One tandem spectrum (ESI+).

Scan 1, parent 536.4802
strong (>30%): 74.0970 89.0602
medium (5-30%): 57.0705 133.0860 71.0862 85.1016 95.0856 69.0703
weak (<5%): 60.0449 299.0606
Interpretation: Low-mass fragments fit 133.0860 C6H13O3+, 95.0856 C7H11+, 89.0602 C4H9O2+, 85.1016 C6H13+, 74.0970 C4H12N+, 71.0862 C5H11+, 69.0703 C5H9+, 57.0705 C4H9+. Observed at 576 s.

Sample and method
Mass spectrometer: Q Exactive HF
Run type: blank
Data set: Tuebingen Forest Soil Meta-Metabolome
